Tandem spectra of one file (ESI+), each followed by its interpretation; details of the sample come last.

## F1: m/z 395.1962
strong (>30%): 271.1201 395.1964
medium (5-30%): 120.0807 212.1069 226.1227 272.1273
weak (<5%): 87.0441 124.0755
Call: Best ion formula, uncertain: C23H27N2O4+. This scan alone may not settle the call. Confidence 0.80. tR 7.7 min. Energy setting: 30.

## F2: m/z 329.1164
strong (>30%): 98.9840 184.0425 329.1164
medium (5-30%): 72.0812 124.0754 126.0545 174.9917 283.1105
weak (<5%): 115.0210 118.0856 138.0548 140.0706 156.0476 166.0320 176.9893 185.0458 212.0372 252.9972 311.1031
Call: Neutral losses: CH2O2 to 283.1105. Assigned ions: 283.1105 C13H19N2O3S+, 184.0425 C8H10NO2S+, 126.0545 C6H8NO2+, 72.0812 C4H10N+. Best ion formula, uncertain: C14H21N2O5S+. Confidence 0.62. tR 7.7 min. Energy setting: 30.

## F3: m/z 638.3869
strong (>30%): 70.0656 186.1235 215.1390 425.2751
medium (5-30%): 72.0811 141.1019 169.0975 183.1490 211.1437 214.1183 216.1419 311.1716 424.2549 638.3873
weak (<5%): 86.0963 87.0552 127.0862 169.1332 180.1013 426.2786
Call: Fragments: 425.2751 C21H37N4O5+, 215.1390 C10H19N2O3+, 186.1235 C8H16N3O2+, 70.0656 C4H8N+. Likely formula C30H51N7O8 ([M+H]+, ion C30H52N7O8+). Confidence 0.90. tR 7.7 min. Energy setting: 30.

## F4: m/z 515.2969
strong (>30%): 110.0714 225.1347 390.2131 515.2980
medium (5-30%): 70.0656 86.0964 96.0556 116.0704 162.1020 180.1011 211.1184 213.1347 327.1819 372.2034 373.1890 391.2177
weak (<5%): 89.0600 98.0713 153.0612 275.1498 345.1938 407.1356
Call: Small ions: 162.1020 C9H12N3+, 110.0714 C5H8N3+, 70.0656 C4H8N+. Often a marker: 110.0714 (histidine immonium), 70.0656 (proline immonium); isomers are possible. Formula: undetermined. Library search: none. tR 7.7 min. Energy setting: 30.

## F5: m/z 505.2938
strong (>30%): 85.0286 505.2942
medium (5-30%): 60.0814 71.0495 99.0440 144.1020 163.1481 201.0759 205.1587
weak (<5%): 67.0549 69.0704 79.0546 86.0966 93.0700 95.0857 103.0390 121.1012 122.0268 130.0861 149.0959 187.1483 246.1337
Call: Small ions: 99.0440 C5H7O2+, 85.0286 C4H5O2+, 60.0814 C3H10N+. Often a marker: 85.0286 (the acylcarnitine marker); isomers are possible. Formula candidates: C24H45N2O7S+, score 0.25. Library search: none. tR 7.9 min. Energy setting: 30.

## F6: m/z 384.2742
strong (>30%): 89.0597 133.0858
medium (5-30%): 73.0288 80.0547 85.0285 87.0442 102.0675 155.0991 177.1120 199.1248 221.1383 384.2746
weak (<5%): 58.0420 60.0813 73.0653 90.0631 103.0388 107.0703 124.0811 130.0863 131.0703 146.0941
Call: Best ion formula, uncertain: C21H38NO5+. Confidence 0.79. The spectrum may be mixed. tR 7.9 min. Energy setting: 30.

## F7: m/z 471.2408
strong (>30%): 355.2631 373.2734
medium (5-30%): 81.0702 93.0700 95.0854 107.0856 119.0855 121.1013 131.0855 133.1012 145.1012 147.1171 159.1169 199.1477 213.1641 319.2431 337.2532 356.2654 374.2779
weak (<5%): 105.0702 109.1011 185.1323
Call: Best ion formula, uncertain: C24H39O7S+. tR 8.0 min. Energy setting: 30.

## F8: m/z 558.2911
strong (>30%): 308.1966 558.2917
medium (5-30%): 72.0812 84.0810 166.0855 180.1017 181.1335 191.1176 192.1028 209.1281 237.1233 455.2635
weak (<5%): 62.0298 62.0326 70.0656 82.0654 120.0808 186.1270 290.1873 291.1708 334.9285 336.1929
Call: Small ions: 120.0808 C8H10N+, 84.0810 C5H10N+, 72.0812 C4H10N+. Often a marker: 84.0810 (lysine or pipecolate immonium); isomers are possible. Formula: undetermined. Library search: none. tR 8.1 min. Energy setting: 30.

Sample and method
MS platform: Thermo Scientific Q Exactive Plus
